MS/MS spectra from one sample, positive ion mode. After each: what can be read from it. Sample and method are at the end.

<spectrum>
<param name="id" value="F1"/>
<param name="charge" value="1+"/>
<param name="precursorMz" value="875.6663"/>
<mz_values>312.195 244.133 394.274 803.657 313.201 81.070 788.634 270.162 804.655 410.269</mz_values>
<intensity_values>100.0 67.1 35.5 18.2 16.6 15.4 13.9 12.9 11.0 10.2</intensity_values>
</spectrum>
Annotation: Fragments with one fitting formula: 81.070 C6H9+. Formula: undetermined. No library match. Observed at 556 s.

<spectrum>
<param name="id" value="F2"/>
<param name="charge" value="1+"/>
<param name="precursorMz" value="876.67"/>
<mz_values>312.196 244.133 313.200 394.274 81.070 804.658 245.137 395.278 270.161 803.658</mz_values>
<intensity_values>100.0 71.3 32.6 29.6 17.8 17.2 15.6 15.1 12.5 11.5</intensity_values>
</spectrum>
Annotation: Fragments with one fitting formula: 81.070 C6H9+. Formula: undetermined. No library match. Observed at 557 s.

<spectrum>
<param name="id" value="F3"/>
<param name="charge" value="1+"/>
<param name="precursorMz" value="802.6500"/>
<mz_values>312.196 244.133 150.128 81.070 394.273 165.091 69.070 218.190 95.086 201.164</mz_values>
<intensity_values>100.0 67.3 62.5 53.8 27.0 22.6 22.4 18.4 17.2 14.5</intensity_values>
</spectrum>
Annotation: Fragments with one fitting formula: 150.128 C10H16N+, 95.086 C7H11+, 81.070 C6H9+, 69.070 C5H9+. Formula: undetermined. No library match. Observed at 557 s.

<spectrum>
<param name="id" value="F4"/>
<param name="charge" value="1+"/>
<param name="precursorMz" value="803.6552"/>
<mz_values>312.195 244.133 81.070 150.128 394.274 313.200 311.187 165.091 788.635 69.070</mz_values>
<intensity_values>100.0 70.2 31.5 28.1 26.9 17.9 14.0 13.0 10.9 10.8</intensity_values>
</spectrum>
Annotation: Fragments with one fitting formula: 150.128 C10H16N+, 81.070 C6H9+, 69.070 C5H9+. Formula: undetermined. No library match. Observed at 558 s.

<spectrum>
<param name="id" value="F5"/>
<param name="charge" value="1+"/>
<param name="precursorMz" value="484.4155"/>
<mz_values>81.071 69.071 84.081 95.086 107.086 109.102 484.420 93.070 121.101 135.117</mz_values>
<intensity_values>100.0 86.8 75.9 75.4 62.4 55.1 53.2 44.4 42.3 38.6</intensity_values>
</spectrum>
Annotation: Fragments with one fitting formula: 109.102 C8H13+, 107.086 C8H11+, 95.086 C7H11+, 93.070 C7H9+, 84.081 C5H10N+, 81.071 C6H9+. Formula: undetermined. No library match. Observed at 559 s.

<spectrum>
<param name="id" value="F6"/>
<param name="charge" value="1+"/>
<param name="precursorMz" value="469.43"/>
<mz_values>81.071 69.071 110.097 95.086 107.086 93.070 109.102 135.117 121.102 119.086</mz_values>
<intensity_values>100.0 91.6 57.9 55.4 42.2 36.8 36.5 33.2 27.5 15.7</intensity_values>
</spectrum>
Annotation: Fragments with one fitting formula: 119.086 C9H11+, 110.097 C7H12N+, 109.102 C8H13+, 107.086 C8H11+, 95.086 C7H11+, 93.070 C7H9+. Formula: undetermined. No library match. Observed at 559 s.

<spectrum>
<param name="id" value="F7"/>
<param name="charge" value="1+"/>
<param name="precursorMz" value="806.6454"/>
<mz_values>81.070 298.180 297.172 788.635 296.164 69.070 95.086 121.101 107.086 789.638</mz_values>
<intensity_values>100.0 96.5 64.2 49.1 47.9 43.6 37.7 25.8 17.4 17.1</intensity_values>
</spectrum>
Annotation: Fragments with one fitting formula: 107.086 C8H11+, 95.086 C7H11+, 81.070 C6H9+, 69.070 C5H9+. Formula: undetermined. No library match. Observed at 562 s.

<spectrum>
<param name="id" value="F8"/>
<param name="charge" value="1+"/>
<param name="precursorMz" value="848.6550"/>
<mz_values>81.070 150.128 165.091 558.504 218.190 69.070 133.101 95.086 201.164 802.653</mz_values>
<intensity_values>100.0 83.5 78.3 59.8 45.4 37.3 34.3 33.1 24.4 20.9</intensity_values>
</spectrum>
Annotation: Fragments with one fitting formula: 150.128 C10H16N+, 95.086 C7H11+, 81.070 C6H9+, 69.070 C5H9+. Formula: undetermined. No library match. Observed at 564 s.

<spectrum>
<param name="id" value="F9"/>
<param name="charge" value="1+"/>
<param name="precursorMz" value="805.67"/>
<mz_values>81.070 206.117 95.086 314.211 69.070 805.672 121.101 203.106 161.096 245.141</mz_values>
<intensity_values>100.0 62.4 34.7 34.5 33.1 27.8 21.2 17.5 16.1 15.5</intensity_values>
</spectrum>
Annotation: Fragments with one fitting formula: 95.086 C7H11+, 81.070 C6H9+, 69.070 C5H9+. Formula: undetermined. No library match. Observed at 573 s.

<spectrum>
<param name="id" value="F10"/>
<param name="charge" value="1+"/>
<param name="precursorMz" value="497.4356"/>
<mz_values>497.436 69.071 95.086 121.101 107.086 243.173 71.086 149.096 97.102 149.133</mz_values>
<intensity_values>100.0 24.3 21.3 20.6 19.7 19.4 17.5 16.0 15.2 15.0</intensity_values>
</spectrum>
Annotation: Fragments with one fitting formula: 149.133 C11H17+, 149.096 C10H13O+, 107.086 C8H11+, 97.102 C7H13+, 95.086 C7H11+. Formula: undetermined. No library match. Observed at 576 s.

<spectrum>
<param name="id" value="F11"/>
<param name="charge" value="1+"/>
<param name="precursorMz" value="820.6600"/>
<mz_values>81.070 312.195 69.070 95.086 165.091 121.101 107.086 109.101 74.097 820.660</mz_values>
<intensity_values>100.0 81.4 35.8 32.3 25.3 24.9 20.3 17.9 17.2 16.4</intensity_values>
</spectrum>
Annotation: Fragments with one fitting formula: 109.101 C8H13+, 107.086 C8H11+, 95.086 C7H11+, 81.070 C6H9+, 74.097 C4H12N+, 69.070 C5H9+. Formula: undetermined. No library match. Observed at 582 s.

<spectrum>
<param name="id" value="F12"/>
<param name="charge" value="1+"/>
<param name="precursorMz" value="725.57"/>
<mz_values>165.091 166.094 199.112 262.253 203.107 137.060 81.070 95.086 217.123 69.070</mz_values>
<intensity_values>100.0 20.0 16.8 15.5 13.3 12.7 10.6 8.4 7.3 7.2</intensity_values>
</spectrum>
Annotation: Fragments with one fitting formula: 95.086 C7H11+, 81.070 C6H9+, 69.070 C5H9+. Formula: undetermined. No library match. Observed at 583 s.

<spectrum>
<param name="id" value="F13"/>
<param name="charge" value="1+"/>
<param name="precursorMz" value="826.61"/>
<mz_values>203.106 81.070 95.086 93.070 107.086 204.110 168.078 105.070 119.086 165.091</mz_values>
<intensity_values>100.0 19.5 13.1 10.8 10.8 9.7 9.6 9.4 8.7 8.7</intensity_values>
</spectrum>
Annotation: Fragments with one fitting formula: 165.091 C10H13O2+, 119.086 C9H11+, 107.086 C8H11+, 105.070 C8H9+, 95.086 C7H11+, 93.070 C7H9+, 81.070 C6H9+. Formula: undetermined. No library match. Observed at 587 s.

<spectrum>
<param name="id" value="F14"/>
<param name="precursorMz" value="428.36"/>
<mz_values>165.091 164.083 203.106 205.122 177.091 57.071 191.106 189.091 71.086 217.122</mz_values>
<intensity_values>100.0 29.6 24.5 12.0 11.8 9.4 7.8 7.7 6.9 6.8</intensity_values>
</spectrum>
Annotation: Fragments with one fitting formula: 71.086 C5H11+. Formula: undetermined. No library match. Observed at 588 s.

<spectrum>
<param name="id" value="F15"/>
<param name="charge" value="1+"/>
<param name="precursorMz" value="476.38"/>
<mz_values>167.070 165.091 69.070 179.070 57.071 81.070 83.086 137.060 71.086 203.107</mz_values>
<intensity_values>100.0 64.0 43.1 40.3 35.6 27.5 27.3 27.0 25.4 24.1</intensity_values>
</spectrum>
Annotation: Fragments with one fitting formula: 83.086 C6H11+, 81.070 C6H9+, 71.086 C5H11+, 69.070 C5H9+. Formula: undetermined. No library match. Observed at 588 s.

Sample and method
Species: Euphorbiaceae
Instrument: Q-Exactive Plus
Study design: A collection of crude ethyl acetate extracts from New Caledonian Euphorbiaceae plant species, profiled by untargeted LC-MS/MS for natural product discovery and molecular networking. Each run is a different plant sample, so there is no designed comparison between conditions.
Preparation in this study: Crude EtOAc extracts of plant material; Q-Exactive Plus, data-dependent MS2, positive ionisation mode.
Material: plant crude extract
Extract: ethyl acetate
Setting: New Caledonia
Method: Q-Exactive Plus, ddMS2, positive mode
Study: New Caledonian Euphorbiaceae part1
Tags: euphorbiaceae, new-caledonia
